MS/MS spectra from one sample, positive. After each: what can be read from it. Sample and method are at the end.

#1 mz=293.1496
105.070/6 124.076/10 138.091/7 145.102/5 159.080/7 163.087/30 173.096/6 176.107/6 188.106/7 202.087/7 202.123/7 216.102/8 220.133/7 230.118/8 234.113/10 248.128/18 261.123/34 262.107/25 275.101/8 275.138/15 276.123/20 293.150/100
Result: C15H21N2O4+; most likely C15H20N2O4 as [M+H]+. No structure assigned. (p = 0.85). RT = 4.5 min.
Peaks: 105.070 C8H9+; 124.076 C7H10NO+; 138.091 C8H12NO+; 145.102 C11H13+; 159.080 C11H11O+; 163.087 C9H11N2O+; 176.107 C11H14NO+; 202.087 C12H12NO2+ loss of C3H9NO2; 202.123 C13H16NO+ loss of C2H5NO3; 216.102 C13H14NO2+ loss of C2H7NO2; 230.118 C14H16NO2+ loss of CH5NO2; 234.113 C13H16NO3+ loss of C2H5NO; 261.123 C14H17N2O3+ loss of CH4O; 276.123 C15H18NO4+ loss of NH3; 293.150 precursor
Possible structures for C15H20N2O4 [M+H]+ (probability): Epiderstatin, CC1CC(C)C(O)=NC1=CC(=O)CC1CC(=O)N=C(O)C1 (9%); Bripiodionen, CC(C)C1OC(=C2C(=O)C(CC(N)=O)N=C2O)C=CC1C (7%); something else (84%)

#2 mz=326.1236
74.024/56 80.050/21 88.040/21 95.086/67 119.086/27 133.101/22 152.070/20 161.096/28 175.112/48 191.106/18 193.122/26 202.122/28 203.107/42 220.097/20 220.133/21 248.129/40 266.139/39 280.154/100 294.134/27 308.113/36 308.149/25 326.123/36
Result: Ion formula probably C15H20NO7+. (p = 0.75). RT = 4.5 min.
Peaks: 74.024 C2H4NO2+; 80.050 C5H6N+; 88.040 C3H6NO2+; 95.086 C7H11+; 119.086 C9H11+; 152.070 C8H10NO2+; 161.096 C11H13O+; 175.112 C12H15O+; 193.122 C12H17O2+; 203.107 C13H15O2+; 220.097 C12H14NO3+; 248.129 C14H18NO3+ loss of CH2O4; 308.113 C15H18NO6+ loss of H2O; 326.123 precursor

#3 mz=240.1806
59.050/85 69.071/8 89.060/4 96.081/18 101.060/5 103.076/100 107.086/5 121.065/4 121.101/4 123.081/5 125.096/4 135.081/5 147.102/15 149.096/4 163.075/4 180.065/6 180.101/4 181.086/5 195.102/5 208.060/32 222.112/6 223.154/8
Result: Likely Tetraglyme, COCCOCCOCCOCCOC (C10H22O5, [M+NH4]+). (p = 0.75). RT = 4.5 min.
Peaks: 59.050 C3H7O+; 69.071 C5H9+; 89.060 C4H9O2+; 101.060 C5H9O2+; 103.076 C5H11O2+; 107.086 C8H11+; 121.065 C8H9O+; 125.096 C8H13O+; 147.102 C7H15O3+ loss of C3H11NO2; 223.154 C10H23O5+ loss of NH3
Possible structures for C10H22O5 [M+NH4]+ (probability): Tetraglyme, COCCOCCOCCOCCOC (75%); something else (25%)

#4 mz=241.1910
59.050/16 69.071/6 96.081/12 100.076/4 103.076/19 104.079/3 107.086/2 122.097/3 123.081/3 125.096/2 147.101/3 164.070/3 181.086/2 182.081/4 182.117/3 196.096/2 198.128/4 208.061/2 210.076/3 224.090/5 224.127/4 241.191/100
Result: Mass differences fit C3H9N to 182.117. Small ions: 125.096 C8H13O+, 122.097 C8H12N+, 107.086 C8H11+, 103.076 C5H11O2+, 100.076 C5H10NO+, 96.081 C6H10N+, 69.071 C5H9+. No confident formula. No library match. RT = 4.5 min

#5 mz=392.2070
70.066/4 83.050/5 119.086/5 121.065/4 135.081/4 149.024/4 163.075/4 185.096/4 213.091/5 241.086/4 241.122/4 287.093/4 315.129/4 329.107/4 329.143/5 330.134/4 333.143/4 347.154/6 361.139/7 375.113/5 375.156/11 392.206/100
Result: Ion formula probably C21H30NO6+. RT = 4.4 min

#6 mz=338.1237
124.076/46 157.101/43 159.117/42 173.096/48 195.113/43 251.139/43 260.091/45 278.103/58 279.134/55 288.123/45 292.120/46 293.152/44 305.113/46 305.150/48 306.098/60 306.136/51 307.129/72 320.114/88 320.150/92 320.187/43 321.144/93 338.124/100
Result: Ion formula probably C16H20NO7+. This scan alone may not settle the call. (p = 0.71). RT = 4.5 min.
Peaks: 124.076 C7H10NO+; 157.101 C12H13+; 159.117 C12H15+; 173.096 C12H13O+; 278.103 C14H16NO5+ loss of C2H4O2; 292.120 C15H18NO5+ loss of CH2O2; 306.098 C15H16NO6+ loss of CH4O; 320.114 C16H18NO6+ loss of H2O; 338.124 precursor

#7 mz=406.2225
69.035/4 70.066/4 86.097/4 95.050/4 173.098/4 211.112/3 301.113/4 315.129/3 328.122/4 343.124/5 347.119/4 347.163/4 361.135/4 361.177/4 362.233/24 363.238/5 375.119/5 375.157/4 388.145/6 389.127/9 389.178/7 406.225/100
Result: Ion formula probably C22H32NO6+. This scan alone may not settle the call. (p = 0.88). RT = 4.5 min.
Peaks: 69.035 C4H5O+; 95.050 C6H7O+; 173.098 C12H13O+; 211.112 C15H15O+; 362.233 C21H32NO4+ loss of CO2; 406.225 precursor

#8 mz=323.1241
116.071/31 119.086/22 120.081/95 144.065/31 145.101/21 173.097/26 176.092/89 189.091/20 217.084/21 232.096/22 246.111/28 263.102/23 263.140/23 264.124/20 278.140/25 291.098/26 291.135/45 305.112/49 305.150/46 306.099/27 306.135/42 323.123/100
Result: C15H19N2O6+; most likely C15H18N2O6 as [M+H]+. No structure assigned. Likely class: Carboxylic acids and derivatives. (p = 0.85). RT = 4.4 min.
Peaks: 116.071 C5H10NO2+; 119.086 C9H11+; 120.081 C8H10N+; 144.065 C6H10NO3+; 145.101 C11H13+; 173.097 C12H13O+; 176.092 C7H14NO4+; 264.124 C14H18NO4+ loss of CHNO2; 291.098 C14H15N2O5+ loss of CH4O; 306.099 C15H16NO6+ loss of NH3; 323.123 precursor

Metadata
Listed for the study as a whole: Synechococcus, environmental samples
MS platform: Q Exactive
Method: Pos mode, MS2
Project: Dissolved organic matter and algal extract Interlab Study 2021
Keywords: Marine water, Phytoplankton
Repository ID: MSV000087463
